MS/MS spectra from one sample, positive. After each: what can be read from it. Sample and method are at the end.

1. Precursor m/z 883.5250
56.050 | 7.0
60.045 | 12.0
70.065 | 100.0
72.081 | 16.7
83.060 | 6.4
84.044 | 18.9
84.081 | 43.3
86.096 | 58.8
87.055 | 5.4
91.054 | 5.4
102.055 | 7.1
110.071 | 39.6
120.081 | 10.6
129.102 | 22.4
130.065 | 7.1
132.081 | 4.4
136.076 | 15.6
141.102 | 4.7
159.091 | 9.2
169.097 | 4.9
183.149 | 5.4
Small ions: 159.091 C10H11N2+, 136.076 C8H10NO+, 130.065 C9H8N+, 129.102 C6H13N2O+, 120.081 C8H10N+, 110.071 C5H8N3+, 102.055 C4H8NO2+, 91.054 C7H7+, 87.055 C3H7N2O+, 86.096 C5H12N+, 84.081 C5H10N+, 84.044 C4H6NO+, 83.060 C4H7N2+, 72.081 C4H10N+, 70.065 C4H8N+, 60.045 C2H6NO+, 56.050 C3H6N+. No confident formula. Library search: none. tR 293 s.

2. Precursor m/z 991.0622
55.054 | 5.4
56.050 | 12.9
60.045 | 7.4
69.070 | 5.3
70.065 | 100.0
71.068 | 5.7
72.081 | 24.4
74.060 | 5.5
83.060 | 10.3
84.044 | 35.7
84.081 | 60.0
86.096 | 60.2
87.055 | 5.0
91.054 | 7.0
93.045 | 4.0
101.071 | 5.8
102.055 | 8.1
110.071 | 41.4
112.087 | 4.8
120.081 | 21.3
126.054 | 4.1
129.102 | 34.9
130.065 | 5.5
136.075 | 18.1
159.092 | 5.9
Small ions: 159.092 C10H11N2+, 136.075 C8H10NO+, 130.065 C9H8N+, 129.102 C6H13N2O+, 120.081 C8H10N+, 110.071 C5H8N3+, 102.055 C4H8NO2+, 101.071 C4H9N2O+, 91.054 C7H7+, 86.096 C5H12N+, 84.081 C5H10N+, 84.044 C4H6NO+, 83.060 C4H7N2+, 74.060 C3H8NO+, 72.081 C4H10N+, 70.065 C4H8N+, 69.070 C5H9+, 60.045 C2H6NO+, 56.050 C3H6N+, 55.054 C4H7+. No confident formula. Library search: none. tR 293 s.

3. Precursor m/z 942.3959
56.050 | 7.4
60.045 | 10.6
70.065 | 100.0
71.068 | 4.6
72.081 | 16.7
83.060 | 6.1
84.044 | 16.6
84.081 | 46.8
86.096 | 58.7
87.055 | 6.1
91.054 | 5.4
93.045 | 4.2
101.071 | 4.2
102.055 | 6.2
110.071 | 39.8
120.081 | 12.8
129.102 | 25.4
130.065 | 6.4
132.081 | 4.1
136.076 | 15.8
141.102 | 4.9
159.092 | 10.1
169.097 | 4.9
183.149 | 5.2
Small ions: 159.092 C10H11N2+, 136.076 C8H10NO+, 130.065 C9H8N+, 129.102 C6H13N2O+, 120.081 C8H10N+, 110.071 C5H8N3+, 102.055 C4H8NO2+, 91.054 C7H7+, 87.055 C3H7N2O+, 86.096 C5H12N+, 84.081 C5H10N+, 84.044 C4H6NO+, 83.060 C4H7N2+, 72.081 C4H10N+, 70.065 C4H8N+, 60.045 C2H6NO+, 56.050 C3H6N+. No confident formula. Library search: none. tR 293 s.

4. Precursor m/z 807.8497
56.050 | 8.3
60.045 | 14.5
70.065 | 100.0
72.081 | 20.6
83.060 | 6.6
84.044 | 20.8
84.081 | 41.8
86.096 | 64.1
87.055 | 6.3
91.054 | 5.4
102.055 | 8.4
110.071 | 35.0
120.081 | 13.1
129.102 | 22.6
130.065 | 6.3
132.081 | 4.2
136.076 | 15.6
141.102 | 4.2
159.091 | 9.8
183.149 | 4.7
Small ions: 159.091 C10H11N2+, 136.076 C8H10NO+, 130.065 C9H8N+, 129.102 C6H13N2O+, 120.081 C8H10N+, 110.071 C5H8N3+, 102.055 C4H8NO2+, 91.054 C7H7+, 87.055 C3H7N2O+, 86.096 C5H12N+, 84.081 C5H10N+, 84.044 C4H6NO+, 83.060 C4H7N2+, 72.081 C4H10N+, 70.065 C4H8N+, 60.045 C2H6NO+, 56.050 C3H6N+. No confident formula. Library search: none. tR 293 s.

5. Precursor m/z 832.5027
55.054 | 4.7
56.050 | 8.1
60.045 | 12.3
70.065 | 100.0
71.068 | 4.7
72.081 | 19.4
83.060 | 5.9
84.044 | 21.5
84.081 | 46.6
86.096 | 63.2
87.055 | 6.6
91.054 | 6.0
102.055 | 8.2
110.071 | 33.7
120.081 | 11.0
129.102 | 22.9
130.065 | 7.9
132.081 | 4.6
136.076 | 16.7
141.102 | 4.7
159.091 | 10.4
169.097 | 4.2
Small ions: 159.091 C10H11N2+, 136.076 C8H10NO+, 130.065 C9H8N+, 129.102 C6H13N2O+, 120.081 C8H10N+, 110.071 C5H8N3+, 102.055 C4H8NO2+, 91.054 C7H7+, 87.055 C3H7N2O+, 86.096 C5H12N+, 84.081 C5H10N+, 84.044 C4H6NO+, 83.060 C4H7N2+, 72.081 C4H10N+, 70.065 C4H8N+, 60.045 C2H6NO+, 56.050 C3H6N+. No confident formula. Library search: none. tR 292 s.

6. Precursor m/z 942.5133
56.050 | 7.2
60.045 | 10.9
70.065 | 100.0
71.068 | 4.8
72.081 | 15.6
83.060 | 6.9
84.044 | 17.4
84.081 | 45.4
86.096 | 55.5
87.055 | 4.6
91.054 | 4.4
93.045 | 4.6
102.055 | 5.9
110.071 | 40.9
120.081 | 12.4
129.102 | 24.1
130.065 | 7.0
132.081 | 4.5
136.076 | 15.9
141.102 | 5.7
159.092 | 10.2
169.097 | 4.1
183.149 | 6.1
Small ions: 159.092 C10H11N2+, 141.102 C7H13N2O+, 136.076 C8H10NO+, 130.065 C9H8N+, 129.102 C6H13N2O+, 120.081 C8H10N+, 110.071 C5H8N3+, 102.055 C4H8NO2+, 86.096 C5H12N+, 84.081 C5H10N+, 84.044 C4H6NO+, 83.060 C4H7N2+, 72.081 C4H10N+, 70.065 C4H8N+, 60.045 C2H6NO+, 56.050 C3H6N+. No confident formula. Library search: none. tR 293 s.

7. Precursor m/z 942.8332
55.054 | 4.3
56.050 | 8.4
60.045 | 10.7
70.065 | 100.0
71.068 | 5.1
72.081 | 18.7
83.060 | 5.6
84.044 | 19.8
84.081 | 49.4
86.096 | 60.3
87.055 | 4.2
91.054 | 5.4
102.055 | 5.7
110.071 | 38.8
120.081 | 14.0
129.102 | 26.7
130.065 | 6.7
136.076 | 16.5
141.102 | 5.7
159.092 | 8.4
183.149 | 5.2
Small ions: 159.092 C10H11N2+, 141.102 C7H13N2O+, 136.076 C8H10NO+, 130.065 C9H8N+, 129.102 C6H13N2O+, 120.081 C8H10N+, 110.071 C5H8N3+, 102.055 C4H8NO2+, 91.054 C7H7+, 86.096 C5H12N+, 84.081 C5H10N+, 84.044 C4H6NO+, 83.060 C4H7N2+, 72.081 C4H10N+, 70.065 C4H8N+, 60.045 C2H6NO+, 56.050 C3H6N+. No confident formula. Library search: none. tR 296 s.

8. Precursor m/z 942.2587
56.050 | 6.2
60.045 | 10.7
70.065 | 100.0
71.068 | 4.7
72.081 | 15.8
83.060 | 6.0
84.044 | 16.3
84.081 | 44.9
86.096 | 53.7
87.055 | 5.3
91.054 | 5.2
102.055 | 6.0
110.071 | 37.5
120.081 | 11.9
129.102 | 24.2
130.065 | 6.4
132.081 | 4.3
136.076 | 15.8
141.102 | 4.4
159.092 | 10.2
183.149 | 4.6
Small ions: 159.092 C10H11N2+, 136.076 C8H10NO+, 130.065 C9H8N+, 129.102 C6H13N2O+, 120.081 C8H10N+, 110.071 C5H8N3+, 102.055 C4H8NO2+, 91.054 C7H7+, 87.055 C3H7N2O+, 86.096 C5H12N+, 84.081 C5H10N+, 84.044 C4H6NO+, 83.060 C4H7N2+, 72.081 C4H10N+, 70.065 C4H8N+, 60.045 C2H6NO+, 56.050 C3H6N+. No confident formula. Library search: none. tR 293 s.

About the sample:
Species: Mus musculus
Instrument: Q Exactive
Dataset: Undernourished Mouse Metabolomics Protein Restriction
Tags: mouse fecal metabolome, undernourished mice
